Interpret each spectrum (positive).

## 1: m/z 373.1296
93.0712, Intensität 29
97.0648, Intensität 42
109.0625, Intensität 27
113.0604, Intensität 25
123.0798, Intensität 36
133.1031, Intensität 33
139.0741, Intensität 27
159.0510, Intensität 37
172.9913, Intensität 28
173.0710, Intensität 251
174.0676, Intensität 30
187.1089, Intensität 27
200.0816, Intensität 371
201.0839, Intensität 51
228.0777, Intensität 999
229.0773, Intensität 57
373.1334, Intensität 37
Tentatively Alantrypinone, CC12NC(=O)C(CC13C(=O)Nc1ccccc13)n1c2nc2ccccc2c1=O (C21H16N4O3, [M+H]+). Class: Pyridopyrimidines. Eluted at 3.2 min.
Fragment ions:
- m/z 97.0648 C6H9O+
- m/z 173.0710 C10H9N2O+
- m/z 200.0816 C11H10N3O+
- m/z 229.0773 C16H9N2+
Structure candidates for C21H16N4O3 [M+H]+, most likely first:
- Alantrypinone, CC12NC(=O)C(CC13C(=O)Nc1ccccc13)n1c2nc2ccccc2c1=O 0.59
- not listed 0.41

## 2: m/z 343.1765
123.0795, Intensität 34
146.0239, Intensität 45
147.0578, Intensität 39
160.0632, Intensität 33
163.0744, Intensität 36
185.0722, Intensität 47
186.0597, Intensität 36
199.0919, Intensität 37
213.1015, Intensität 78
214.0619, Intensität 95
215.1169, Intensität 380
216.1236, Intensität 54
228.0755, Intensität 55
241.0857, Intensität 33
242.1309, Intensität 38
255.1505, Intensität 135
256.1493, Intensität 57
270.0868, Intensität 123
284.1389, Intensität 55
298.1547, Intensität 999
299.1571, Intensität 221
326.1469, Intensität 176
[M+H]+ of C18H22N4O3; a weak lead is Polonimide C, CC(C)CC1NC(=O)C(CCC(N)=O)n2c1nc1ccccc1c2=O or something close to it. Eluted at 3.3 min.
Fragment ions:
- m/z 213.1015 C13H13N2O+
- m/z 215.1169 C13H15N2O+
- m/z 228.0755 C12H10N3O2+
- m/z 255.1505 C16H19N2O+
- m/z 270.0868 C14H12N3O3+
- m/z 284.1389 C16H18N3O2+
- m/z 298.1547 C17H20N3O2+
- m/z 326.1469 C18H20N3O3+
Structure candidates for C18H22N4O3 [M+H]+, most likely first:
- Polonimide C, CC(C)CC1NC(=O)C(CCC(N)=O)n2c1nc1ccccc1c2=O 0.41
- CCC(C)C1NC(=O)C(CCC(N)=O)n2c1nc1ccccc1c2=O 0.21
- not listed 0.38

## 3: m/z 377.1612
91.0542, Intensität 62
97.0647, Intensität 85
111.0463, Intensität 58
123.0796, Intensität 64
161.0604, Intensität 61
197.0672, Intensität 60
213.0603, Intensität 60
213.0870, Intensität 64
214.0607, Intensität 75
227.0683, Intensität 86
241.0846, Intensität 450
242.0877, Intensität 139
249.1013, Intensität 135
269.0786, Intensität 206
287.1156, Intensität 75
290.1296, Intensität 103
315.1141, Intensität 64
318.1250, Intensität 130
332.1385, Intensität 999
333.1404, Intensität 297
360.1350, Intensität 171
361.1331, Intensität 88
Best ion formula, uncertain: C20H25O7+. This scan alone may not settle the call. Some main peaks are unassigned, so the spectrum may be mixed. Eluted at 3.3 min.

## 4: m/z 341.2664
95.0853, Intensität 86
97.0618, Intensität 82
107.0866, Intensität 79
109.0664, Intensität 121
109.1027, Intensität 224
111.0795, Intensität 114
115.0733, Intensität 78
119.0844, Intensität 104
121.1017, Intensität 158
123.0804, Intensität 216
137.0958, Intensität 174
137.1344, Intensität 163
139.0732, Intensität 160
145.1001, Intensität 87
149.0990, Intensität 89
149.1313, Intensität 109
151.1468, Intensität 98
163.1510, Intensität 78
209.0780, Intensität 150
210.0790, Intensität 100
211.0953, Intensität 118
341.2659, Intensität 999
Best ion formula, uncertain: C20H37O4+. This scan alone may not settle the call. Eluted at 5.6 min.

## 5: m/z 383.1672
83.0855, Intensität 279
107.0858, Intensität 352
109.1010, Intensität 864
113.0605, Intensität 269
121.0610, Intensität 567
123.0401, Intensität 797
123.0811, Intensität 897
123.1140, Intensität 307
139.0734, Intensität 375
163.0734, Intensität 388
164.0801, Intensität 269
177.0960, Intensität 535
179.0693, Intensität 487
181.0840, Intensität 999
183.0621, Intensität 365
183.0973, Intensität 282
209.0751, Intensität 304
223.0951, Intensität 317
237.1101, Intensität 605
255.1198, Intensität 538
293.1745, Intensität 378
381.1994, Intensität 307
Best ion formula, uncertain: C19H27O8+. This scan alone may not settle the call. Some main peaks are unassigned, so the spectrum may be mixed. Eluted at 5.6 min.

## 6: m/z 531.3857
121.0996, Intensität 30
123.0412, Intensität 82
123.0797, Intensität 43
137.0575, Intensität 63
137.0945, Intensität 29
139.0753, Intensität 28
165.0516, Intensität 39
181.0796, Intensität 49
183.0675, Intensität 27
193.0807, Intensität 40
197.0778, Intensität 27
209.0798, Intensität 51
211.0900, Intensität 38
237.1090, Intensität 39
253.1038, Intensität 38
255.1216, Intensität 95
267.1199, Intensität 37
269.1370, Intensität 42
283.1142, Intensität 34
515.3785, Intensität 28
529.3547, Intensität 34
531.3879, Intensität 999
No confident formula. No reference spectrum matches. Eluted at 5.8 min.

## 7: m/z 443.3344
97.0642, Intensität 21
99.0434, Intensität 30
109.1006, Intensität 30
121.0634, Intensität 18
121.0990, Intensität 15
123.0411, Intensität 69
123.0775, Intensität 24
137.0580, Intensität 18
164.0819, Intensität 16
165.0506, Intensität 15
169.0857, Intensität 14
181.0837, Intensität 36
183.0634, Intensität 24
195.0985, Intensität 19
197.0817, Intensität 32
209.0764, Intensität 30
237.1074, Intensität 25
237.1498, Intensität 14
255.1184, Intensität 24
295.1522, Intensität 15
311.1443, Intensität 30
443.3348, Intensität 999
Low-mass fragments fit 109.1006 C8H13+. No confident formula. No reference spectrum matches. Eluted at 5.8 min.

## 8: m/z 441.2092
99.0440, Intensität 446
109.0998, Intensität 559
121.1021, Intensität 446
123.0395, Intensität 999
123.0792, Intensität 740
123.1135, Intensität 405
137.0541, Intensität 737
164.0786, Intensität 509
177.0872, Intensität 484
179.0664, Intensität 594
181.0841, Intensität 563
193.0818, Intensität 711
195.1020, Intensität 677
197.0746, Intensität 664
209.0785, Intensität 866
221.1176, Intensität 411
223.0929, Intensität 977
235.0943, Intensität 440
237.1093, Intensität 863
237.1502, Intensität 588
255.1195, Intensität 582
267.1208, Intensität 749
Best ion formula, uncertain: C20H34NaO9+. This scan alone may not settle the call. Eluted at 5.9 min.
Fragment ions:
- m/z 99.0440 C5H7O2+
- m/z 121.1021 C9H13+
- m/z 123.0792 C8H11O+
- m/z 221.1176 C13H17O3+

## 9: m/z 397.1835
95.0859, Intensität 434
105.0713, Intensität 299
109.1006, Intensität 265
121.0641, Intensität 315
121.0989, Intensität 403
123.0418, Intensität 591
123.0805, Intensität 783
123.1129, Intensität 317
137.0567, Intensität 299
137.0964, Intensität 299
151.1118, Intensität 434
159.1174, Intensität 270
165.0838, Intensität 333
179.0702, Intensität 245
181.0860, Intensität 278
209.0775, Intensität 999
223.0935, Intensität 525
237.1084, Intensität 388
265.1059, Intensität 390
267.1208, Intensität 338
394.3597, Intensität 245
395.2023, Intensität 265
Low-mass fragments fit 159.1174 C12H15+, 109.1006 C8H13+, 95.0859 C7H11+. Ranked ion formulas (unconfirmed): C18H30NaO8+ (87% of fragment height). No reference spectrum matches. Eluted at 5.9 min.

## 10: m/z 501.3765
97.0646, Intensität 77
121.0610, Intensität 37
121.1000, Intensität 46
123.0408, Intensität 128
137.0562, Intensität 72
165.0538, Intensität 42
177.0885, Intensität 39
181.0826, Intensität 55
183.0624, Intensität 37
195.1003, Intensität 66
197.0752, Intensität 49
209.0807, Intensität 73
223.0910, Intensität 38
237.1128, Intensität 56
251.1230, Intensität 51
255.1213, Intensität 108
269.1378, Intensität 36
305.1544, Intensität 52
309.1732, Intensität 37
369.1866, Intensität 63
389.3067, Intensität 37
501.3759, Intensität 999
Ranked ion formulas (unconfirmed): C26H54NaO7+ (82% of fragment height). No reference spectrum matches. Eluted at 6.1 min.

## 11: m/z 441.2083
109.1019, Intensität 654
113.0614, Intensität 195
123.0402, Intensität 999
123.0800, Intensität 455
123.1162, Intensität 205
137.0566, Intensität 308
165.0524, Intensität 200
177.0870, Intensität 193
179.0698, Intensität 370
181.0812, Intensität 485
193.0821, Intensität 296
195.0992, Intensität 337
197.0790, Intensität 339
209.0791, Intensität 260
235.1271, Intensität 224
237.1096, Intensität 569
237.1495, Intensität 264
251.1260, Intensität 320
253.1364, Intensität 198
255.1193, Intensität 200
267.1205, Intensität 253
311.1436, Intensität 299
Ion C20H34NaO9+, likely [M+Na]+ of C20H34O9; structure open. This scan alone may not settle the call. Eluted at 6.2 min.
Fragment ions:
- m/z 109.1019 C8H13+
- m/z 123.0800 C8H11O+
- m/z 123.1162 C9H15+
- m/z 237.1495 C14H21O3+
- m/z 311.1436 C14H24NaO6+

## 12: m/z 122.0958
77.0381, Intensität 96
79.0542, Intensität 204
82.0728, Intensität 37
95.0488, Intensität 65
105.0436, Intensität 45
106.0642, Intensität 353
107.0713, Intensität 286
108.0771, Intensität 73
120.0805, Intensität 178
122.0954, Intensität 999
Ion C8H12N+, likely [M+H]+ of C8H11N; structure open. Eluted at 6.6 min.

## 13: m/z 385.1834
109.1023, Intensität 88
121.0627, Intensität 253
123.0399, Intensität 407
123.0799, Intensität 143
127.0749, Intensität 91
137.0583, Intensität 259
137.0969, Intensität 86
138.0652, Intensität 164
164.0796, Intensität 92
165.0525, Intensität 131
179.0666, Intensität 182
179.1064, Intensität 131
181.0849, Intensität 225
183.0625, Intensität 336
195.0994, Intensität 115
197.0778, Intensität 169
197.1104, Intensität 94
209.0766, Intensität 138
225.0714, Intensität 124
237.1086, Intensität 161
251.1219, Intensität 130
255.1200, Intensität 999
Best ion formula, uncertain: C17H30NaO8+. Eluted at 6.6 min.
Fragment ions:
- m/z 123.0799 C8H11O+
- m/z 127.0749 C7H11O2+
- m/z 137.0969 C9H13O+
- m/z 179.1064 C11H15O2+
- m/z 225.0714 C9H14NaO5+

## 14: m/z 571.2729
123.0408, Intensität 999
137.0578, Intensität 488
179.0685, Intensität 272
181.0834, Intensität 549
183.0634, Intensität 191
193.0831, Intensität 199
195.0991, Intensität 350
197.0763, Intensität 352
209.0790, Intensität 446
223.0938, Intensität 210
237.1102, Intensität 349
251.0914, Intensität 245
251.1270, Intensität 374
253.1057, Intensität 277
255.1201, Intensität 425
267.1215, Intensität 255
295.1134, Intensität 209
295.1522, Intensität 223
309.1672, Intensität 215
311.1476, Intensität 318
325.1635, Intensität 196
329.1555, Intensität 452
Ranked ion formulas (unconfirmed): C26H44NaO12+ (100% of fragment height). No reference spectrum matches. Eluted at 6.7 min.

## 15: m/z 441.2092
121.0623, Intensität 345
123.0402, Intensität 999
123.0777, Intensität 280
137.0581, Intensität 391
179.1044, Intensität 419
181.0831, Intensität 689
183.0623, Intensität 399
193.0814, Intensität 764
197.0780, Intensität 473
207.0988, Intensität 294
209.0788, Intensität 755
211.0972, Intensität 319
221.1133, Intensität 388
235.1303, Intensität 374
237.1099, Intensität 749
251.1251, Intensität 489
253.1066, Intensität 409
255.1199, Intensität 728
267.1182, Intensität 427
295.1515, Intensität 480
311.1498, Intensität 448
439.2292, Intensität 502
Ion C20H34NaO9+, likely [M+Na]+ of C20H34O9; structure open. This scan alone may not settle the call. Eluted at 6.7 min.
Fragment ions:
- m/z 123.0777 C6H12NaO+
- m/z 179.1044 C9H16NaO2+
- m/z 207.0988 C10H16NaO3+
- m/z 211.0972 C11H15O4+
- m/z 221.1133 C11H18NaO3+
- m/z 253.1066 C13H17O5+
- m/z 311.1498 C16H23O6+

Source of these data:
Mass spectrometer: impact HD
Run type: blank
Method: LC-MS/MS, Bruker impact HD
Title: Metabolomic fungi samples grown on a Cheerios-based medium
Tags: Metabolomic, fungi, Microbes, Cheerios
